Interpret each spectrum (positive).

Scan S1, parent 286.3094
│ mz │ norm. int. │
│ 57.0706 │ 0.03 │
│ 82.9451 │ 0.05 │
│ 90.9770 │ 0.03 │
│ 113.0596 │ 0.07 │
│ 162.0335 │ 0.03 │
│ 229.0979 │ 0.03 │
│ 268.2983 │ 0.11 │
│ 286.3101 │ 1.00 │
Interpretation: Tentative composition C18H40NO+. This scan alone may not settle the call. RT = 6.2 min

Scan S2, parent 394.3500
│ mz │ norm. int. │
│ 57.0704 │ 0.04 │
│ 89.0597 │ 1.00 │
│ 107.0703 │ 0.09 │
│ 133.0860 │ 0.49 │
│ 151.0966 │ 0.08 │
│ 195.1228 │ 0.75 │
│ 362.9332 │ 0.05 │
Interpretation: Small ions: 151.0966 C6H15O4+, 133.0860 C6H13O3+, 107.0703 C4H11O3+, 89.0597 C4H9O2+. Formula: undetermined. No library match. RT = 7.2 min

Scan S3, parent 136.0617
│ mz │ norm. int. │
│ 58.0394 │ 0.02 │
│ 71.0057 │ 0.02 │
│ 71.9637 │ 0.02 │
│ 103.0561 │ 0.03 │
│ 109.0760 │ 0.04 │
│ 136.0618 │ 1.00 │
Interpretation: Tentative composition C5H6N5+. RT = 7.7 min

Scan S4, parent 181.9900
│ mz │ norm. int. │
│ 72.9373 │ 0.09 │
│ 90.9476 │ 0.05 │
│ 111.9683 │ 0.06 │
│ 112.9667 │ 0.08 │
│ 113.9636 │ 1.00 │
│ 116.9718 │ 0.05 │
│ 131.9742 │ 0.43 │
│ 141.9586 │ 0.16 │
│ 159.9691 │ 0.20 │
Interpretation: Reads as inorganic or metal-containing ion. (p = 0.80). RT = 12.0 min

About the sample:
Sample origin: Homo sapiens
Instrument: Q Exactive
Study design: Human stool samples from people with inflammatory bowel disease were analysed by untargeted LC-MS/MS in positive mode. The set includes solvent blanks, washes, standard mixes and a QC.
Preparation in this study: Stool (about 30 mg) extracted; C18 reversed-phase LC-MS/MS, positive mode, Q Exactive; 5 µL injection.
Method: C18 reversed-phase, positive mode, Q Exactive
Material: feces
Clinical group: inflammatory bowel disease
Data set: SEED - Hyperbaric
